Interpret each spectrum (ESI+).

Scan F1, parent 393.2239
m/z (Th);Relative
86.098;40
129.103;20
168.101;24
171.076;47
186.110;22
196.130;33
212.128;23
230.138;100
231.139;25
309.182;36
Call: Tentative composition C17H33N2O8+. This scan alone may not settle the call. tR 107 s.

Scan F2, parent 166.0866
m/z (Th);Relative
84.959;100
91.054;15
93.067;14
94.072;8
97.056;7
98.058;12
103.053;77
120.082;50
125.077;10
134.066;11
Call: Tentative composition C9H12NO2+. This scan alone may not settle the call. tR 107 s.

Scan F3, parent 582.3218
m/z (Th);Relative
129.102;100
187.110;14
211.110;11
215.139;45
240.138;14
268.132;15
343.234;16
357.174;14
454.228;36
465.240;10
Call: Likely formula C26H43N7O8 ([M+H]+, ion C26H44N7O8+). This scan alone may not settle the call. tR 108 s.
Peak formulas, by exact mass: 454.228: C20H32N5O7+; 357.174: C10H25N6O8+; 343.234: C16H31N4O4+; 240.138: C16H18NO+; 215.139: C10H19N2O3+; 211.110: C13H13N3+•; 187.110: C11H13N3+•; 129.102: C6H13N2O+

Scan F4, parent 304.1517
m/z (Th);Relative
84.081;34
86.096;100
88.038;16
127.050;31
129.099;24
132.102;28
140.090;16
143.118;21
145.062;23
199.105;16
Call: Tentative composition C12H22N3O6+. This scan alone may not settle the call. tR 108 s.
Peak formulas, by exact mass: 143.118: C7H15N2O+; 132.102: C6H14NO2+; 127.050: C5H7N2O2+; 86.096: C5H12N+; 84.081: C5H10N+
Ranked candidates for C12H21N3O6 [M+H]+: 0.10 Asp-Gly-Leu, CC(C)CC(NC(=O)CNC(=O)C(N)CC(=O)O)C(=O)O; 0.08 Asp-Gly-Ile, CCC(C)C(NC(=O)CNC(=O)C(N)CC(=O)O)C(=O)O; 0.04 Leu-Gly-Asp, CC(C)CC(N)C(=O)NCC(=O)NC(CC(=O)O)C(=O)O; 0.04 Gly-Asp-Leu, CC(C)CC(NC(=O)C(CC(=O)O)NC(=O)CN)C(=O)O; 0.03 CC(C)CC(NC(=O)C(N)CC(=O)NCC(=O)O)C(=O)O (in silico); 0.71 not listed

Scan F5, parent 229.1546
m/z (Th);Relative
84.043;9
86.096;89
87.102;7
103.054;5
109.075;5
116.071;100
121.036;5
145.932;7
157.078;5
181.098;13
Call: Likely formula C11H20N2O3 ([M+H]+, ion C11H21N2O3+). Class: Carboxylic acids and derivatives. tR 109 s.
Peak formulas, by exact mass: 181.098: C9H13N2O2+ (C2H8O lost); 116.071: C5H10NO2+; 103.054: C8H7+; 86.096: C5H12N+
Ranked candidates for C11H20N2O3 [M+H]+: 0.10 H-Ile-Pro-OH, CCC(C)C(N)C(=O)N1CCCC1C(=O)O; 0.10 Leucylproline, CC(C)CC(N)C(=O)N1CCCC1C(=O)O; 0.80 not listed

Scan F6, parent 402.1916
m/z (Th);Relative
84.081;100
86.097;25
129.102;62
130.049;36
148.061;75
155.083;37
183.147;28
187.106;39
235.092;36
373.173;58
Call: Low-mass fragments fit 130.049 C5H8NO3+, 86.097 C5H12N+, 84.081 C5H10N+. tR 109 s.

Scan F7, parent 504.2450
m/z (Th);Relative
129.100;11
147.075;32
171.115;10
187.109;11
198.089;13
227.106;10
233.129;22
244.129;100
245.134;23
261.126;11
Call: Likely formula C24H33N5O7 ([M+H]+, ion C24H34N5O7+). Class: Polypeptides. This scan alone may not settle the call. tR 109 s.
Peak formulas, by exact mass: 261.126: C17H15N3+•; 244.129: C10H18N3O4+; 233.129: C13H17N2O2+; 227.106: C15H15O2+; 198.089: C10H14O4+•
Ranked candidates for C24H33N5O7 [M+H]+: 0.19 NC(=O)CCC(NC(=O)C1CCCN1C(=O)C(Cc1ccc(O)cc1)NC(=O)C1CCCN1)C(=O)O (in silico); 0.81 not listed

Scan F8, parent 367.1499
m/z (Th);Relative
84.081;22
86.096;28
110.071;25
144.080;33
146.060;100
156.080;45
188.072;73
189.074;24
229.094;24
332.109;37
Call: [M+H]+ of C17H22N2O7; a weak lead is 1-beta-D-Glucopyranosyl-L-tryptophan, NC(Cc1cn(C2OC(CO)C(O)C(O)C2O)c2ccccc12)C(=O)O or something close to it. This scan alone may not settle the call. tR 110 s.
Peak formulas, by exact mass: 229.094: C10H15NO5+•; 156.080: C11H10N+; 146.060: C9H8NO+; 144.080: C10H10N+; 86.096: C5H12N+; 84.081: C5H10N+
Ranked candidates for C17H22N2O7 [M+H]+: 0.36 1-beta-D-Glucopyranosyl-L-tryptophan, NC(Cc1cn(C2OC(CO)C(O)C(O)C2O)c2ccccc12)C(=O)O; 0.64 not listed

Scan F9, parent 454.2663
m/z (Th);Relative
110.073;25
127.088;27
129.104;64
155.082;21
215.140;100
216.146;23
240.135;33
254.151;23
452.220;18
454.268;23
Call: Likely formula C21H35N5O6 ([M+H]+, ion C21H36N5O6+). Class: Polypeptides. This scan alone may not settle the call. tR 110 s.
Peak formulas, by exact mass: 454.268: precursor; 254.151: C12H20N3O3+; 215.140: C13H17N3+•; 155.082: C7H11N2O2+
Ranked candidates for C21H35N5O6 [M+H]+: 0.20 CC(C)C(NC(=O)C1CCCN1C(=O)C(CCCCN)NC(=O)C1CCC(=O)N1)C(=O)O (in silico); 0.80 not listed

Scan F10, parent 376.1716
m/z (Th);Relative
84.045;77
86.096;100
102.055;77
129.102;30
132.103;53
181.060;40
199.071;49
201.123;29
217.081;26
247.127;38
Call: Tentative composition C15H26N3O8+. tR 112 s.
Peak formulas, by exact mass: 217.081: C8H13N2O5+; 201.123: C9H17N2O3+; 199.071: C8H11N2O4+; 181.060: C8H9N2O3+; 129.102: C6H13N2O+; 102.055: C4H8NO2+; 86.096: C5H12N+; 84.045: C4H6NO+
Ranked candidates for C15H25N3O8 [M+H]+: 0.15 Glu-Asp-Leu, CC(C)CC(NC(=O)C(CC(=O)O)NC(=O)C(N)CCC(=O)O)C(=O)O; 0.10 Asp-Glu-Leu, CC(C)CC(NC(=O)C(CCC(=O)O)NC(=O)C(N)CC(=O)O)C(=O)O; 0.09 Glu-Asp-Ile, CCC(C)C(NC(=O)C(CC(=O)O)NC(=O)C(N)CCC(=O)O)C(=O)O; 0.06 Asp-Glu-Ile, CCC(C)C(NC(=O)C(CCC(=O)O)NC(=O)C(N)CC(=O)O)C(=O)O; 0.60 not listed

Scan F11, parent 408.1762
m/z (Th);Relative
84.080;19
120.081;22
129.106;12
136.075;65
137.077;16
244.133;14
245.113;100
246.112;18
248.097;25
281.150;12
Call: Likely formula C19H25N3O7 ([M+H]+, ion C19H26N3O7+). tR 112 s.
Peak formulas, by exact mass: 281.150: C14H21N2O4+; 246.112: C14H16NO3+; 245.113: C10H17N2O5+; 244.133: C15H18NO2+; 136.075: C8H10NO+; 120.081: C8H10N+; 84.080: C5H10N+

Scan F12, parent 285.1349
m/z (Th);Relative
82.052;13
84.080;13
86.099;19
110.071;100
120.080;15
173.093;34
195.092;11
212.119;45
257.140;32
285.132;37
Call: Likely formula C15H16N4O2 ([M+H]+, ion C15H17N4O2+). This scan alone may not settle the call. tR 112 s.
Peak formulas, by exact mass: 285.132: precursor; 257.140: C14H17N4O+ (CO lost); 212.119: C13H14N3+ (C2H3NO2 lost); 195.092: C13H11N2+ (C2H6N2O2 lost); 120.080: C8H10N+; 110.071: C5H8N3+; 84.080: C5H10N+

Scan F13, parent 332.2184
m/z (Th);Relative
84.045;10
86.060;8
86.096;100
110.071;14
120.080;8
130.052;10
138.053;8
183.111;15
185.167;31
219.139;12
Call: Tentative composition C15H30N3O5+. tR 113 s.
Peak formulas, by exact mass: 219.139: C14H19O2+; 130.052: C8H6N2+•; 120.080: C8H10N+; 110.071: C5H8N3+; 86.096: C5H12N+; 86.060: C4H8NO+; 84.045: C4H6NO+
Ranked candidates for C15H29N3O5 [M+H]+: 0.05 Ile-Ser-Ile, CCC(C)C(N)C(=O)NC(CO)C(=O)NC(C(=O)O)C(C)CC; 0.04 Leu-Val-Thr, CC(C)CC(N)C(=O)NC(C(=O)NC(C(=O)O)C(C)O)C(C)C; 0.04 Leu-Leu-Ser, CC(C)CC(N)C(=O)NC(CC(C)C)C(=O)NC(CO)C(=O)O; 0.03 Ile-Ile-Ser, CCC(C)C(N)C(=O)NC(C(=O)NC(CO)C(=O)O)C(C)CC; 0.84 not listed

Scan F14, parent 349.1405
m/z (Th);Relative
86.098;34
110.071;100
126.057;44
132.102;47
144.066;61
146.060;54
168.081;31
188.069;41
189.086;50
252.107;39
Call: Tentative composition C17H21N2O6+. This scan alone may not settle the call. tR 113 s.

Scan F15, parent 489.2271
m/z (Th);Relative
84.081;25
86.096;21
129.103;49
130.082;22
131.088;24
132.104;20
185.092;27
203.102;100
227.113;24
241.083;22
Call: Low-mass fragments fit 129.103 C6H13N2O+, 86.096 C5H12N+, 84.081 C5H10N+. tR 113 s.

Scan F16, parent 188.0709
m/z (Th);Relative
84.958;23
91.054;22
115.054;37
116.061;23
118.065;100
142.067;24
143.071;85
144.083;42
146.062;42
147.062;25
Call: Composition C11H10NO2+; not identified further. Much of the strong signal is not assigned to this ion. tR 113 s.

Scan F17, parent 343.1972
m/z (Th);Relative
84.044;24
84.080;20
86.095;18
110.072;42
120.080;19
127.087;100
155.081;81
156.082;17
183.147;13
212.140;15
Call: Tentative composition C15H27N4O5+. This scan alone may not settle the call. tR 113 s.
Peak formulas, by exact mass: 212.140: C10H18N3O2+; 156.082: C11H10N+; 155.081: C7H11N2O2+; 127.087: C6H11N2O+; 120.080: C8H10N+; 110.072: C5H8N3+; 86.095: C5H12N+; 84.080: C5H10N+; 84.044: C4H6NO+

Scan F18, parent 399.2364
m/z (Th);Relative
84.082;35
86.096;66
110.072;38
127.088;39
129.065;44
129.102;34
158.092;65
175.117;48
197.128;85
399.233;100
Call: [M+H]+ of C17H30N6O5; a weak lead is Pyroglutamylisoleucylarginine, CCC(C)C(NC(=O)C1CCC(=O)N1)C(=O)NC(CCCN=C(N)N)C(=O)O or something close to it. This scan alone may not settle the call. tR 114 s.
Peak formulas, by exact mass: 399.233: precursor; 197.128: C10H17N2O2+; 158.092: C6H12N3O2+; 129.102: C6H13N2O+; 129.065: C5H9N2O2+; 110.072: C5H8N3+; 86.096: C5H12N+; 84.082: C5H10N+
Ranked candidates for C17H30N6O5 [M+H]+: 0.12 Pyroglutamylisoleucylarginine, CCC(C)C(NC(=O)C1CCC(=O)N1)C(=O)NC(CCCN=C(N)N)C(=O)O; 0.06 CC(C)CC(NC(=O)C1CCC(=O)N1)C(=O)NC(CCCN=C(N)N)C(=O)O; 0.82 not listed

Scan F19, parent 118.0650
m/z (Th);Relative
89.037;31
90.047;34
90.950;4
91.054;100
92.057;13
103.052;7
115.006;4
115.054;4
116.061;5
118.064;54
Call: Composition C8H8N+; not identified further. This scan alone may not settle the call. tR 118 s.
Peak formulas, by exact mass: 91.054: C7H7+ (HCN lost); 90.047: C7H6+•

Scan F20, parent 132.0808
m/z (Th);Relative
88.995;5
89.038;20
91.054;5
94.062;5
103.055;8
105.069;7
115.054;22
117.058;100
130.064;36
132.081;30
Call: Composition C9H10N+; not identified further. This scan alone may not settle the call. tR 118 s.
Peak formulas, by exact mass: 132.081: precursor; 117.058: C8H7N+•; 115.054: C9H7+ (NH3 lost); 105.069: C8H9+ (HCN lost); 103.055: C8H7+ (CH3N lost); 91.054: C7H7+ (C2H3N lost); 89.038: C7H5+ (C2H5N lost)

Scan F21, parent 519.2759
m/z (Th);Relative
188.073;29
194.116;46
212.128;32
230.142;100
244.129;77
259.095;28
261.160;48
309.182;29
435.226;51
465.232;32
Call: No annotation. tR 118 s.

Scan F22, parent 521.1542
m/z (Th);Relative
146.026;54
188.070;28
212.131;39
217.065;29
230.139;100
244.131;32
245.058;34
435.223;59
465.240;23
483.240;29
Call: Tentative composition C19H29N4O11S+. tR 120 s.
Peak formulas, by exact mass: 230.139: C11H20NO4+; 212.131: C14H16N2+•; 188.070: C11H10NO2+; 146.026: C5H8NO2S+

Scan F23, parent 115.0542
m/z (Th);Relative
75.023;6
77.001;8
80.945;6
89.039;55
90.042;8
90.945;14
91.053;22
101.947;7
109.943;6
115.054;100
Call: Tentative composition C9H7+. This scan alone may not settle the call. tR 121 s.

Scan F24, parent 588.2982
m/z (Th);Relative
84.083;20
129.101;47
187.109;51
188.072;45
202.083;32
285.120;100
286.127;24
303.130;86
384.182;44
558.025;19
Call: Likely formula C24H41N7O10 ([M+H]+, ion C24H42N7O10+). Class: Carboxylic acids and derivatives. This scan alone may not settle the call. tR 122 s.
Peak formulas, by exact mass: 285.120: C11H17N4O5+

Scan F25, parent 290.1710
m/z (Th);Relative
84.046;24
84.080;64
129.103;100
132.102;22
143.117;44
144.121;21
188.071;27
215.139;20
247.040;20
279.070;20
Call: Composition C12H24N3O5+; not identified further. This scan alone may not settle the call. tR 122 s.
Peak formulas, by exact mass: 215.139: C10H19N2O3+ (C2H5NO2 lost); 143.117: C7H15N2O+; 132.102: C6H14NO2+; 129.103: C6H13N2O+; 84.080: C5H10N+
Ranked candidates for C12H23N3O5 [M+H]+: 0.06 Thr-Gly-Ile, CCC(C)C(NC(=O)CNC(=O)C(N)C(C)O)C(=O)O; 0.06 Thr-Gly-Leu, CC(C)CC(NC(=O)CNC(=O)C(N)C(C)O)C(=O)O; 0.05 Ser-Ala-Ile, CCC(C)C(NC(=O)C(C)NC(=O)C(N)CO)C(=O)O; 0.04 Ala-Ser-Ile, CCC(C)C(NC(=O)C(CO)NC(=O)C(C)N)C(=O)O; 0.79 not listed

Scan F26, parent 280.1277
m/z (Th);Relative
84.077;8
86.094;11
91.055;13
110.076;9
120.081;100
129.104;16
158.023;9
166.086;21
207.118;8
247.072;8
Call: Likely formula C13H17N3O4 ([M+H]+, ion C13H18N3O4+). This scan alone may not settle the call. tR 123 s.
Peak formulas, by exact mass: 166.086: C9H12NO2+; 120.081: C8H10N+
Ranked candidates for C13H17N3O4 [M+H]+: 0.26 Gly-Gly-Phe, NCC(=O)NCC(=O)NC(Cc1ccccc1)C(=O)O; 0.07 Phe-Gly-Gly, NC(Cc1ccccc1)C(=O)NCC(=O)NCC(=O)O; 0.04 asparaginyl-phenylalanine, NC(=O)CC(N)C(=O)NC(Cc1ccccc1)C(=O)O; 0.03 NC(=O)NCCC(=O)NC(Cc1ccccc1)C(=O)O (in silico); 0.60 not listed

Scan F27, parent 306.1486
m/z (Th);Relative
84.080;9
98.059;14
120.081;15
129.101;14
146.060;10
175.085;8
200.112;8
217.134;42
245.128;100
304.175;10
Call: Tentative composition C12H24N3O4S+. This scan alone may not settle the call. Much of the strong signal is not assigned to this ion. tR 123 s.

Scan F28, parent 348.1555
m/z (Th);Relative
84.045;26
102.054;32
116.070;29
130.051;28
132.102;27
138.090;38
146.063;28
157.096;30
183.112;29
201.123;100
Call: Tentative composition C17H22N3O5+. tR 125 s.
Peak formulas, by exact mass: 201.123: C9H17N2O3+; 183.112: C9H15N2O2+; 138.090: C8H12NO+; 132.102: C6H14NO2+; 130.051: C5H8NO3+; 116.070: C5H10NO2+; 84.045: C4H6NO+

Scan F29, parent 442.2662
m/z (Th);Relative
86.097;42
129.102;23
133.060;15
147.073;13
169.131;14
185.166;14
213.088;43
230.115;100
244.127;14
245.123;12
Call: Tentative composition C20H36N5O6+. tR 126 s.
Peak formulas, by exact mass: 245.123: C9H17N4O4+; 213.088: C9H13N2O4+; 133.060: C4H9N2O3+; 129.102: C6H13N2O+; 86.097: C5H12N+

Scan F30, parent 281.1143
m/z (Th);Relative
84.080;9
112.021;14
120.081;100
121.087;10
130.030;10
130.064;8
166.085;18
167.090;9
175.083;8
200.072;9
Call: [M+H]+ of C13H16N2O5; a weak lead is Asp-Phe, NC(CC(=O)O)C(=O)NC(Cc1ccccc1)C(=O)O or something close to it. Class: Carboxylic acids and derivatives. tR 127 s.
Peak formulas, by exact mass: 130.064: C9H8N+; 120.081: C8H10N+; 84.080: C5H10N+
Ranked candidates for C13H16N2O5 [M+H]+: 0.56 Asp-Phe, NC(CC(=O)O)C(=O)NC(Cc1ccccc1)C(=O)O; 0.10 H-phe-asp-oh, NC(Cc1ccccc1)C(=O)NC(CC(=O)O)C(=O)O; 0.04 beta-aspartyl-phenylalanine, NC(CC(=O)NC(Cc1ccccc1)C(=O)O)C(=O)O; 0.30 not listed

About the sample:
Source: Gardnerella vaginalis
Instrument: maXis
Method: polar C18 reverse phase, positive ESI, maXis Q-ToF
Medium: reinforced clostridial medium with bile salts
Time: 72 h anaerobic incubation
Extract: methanol
Material: bacterial culture
Strain: Gardnerella vaginalis JCP8481B
Study: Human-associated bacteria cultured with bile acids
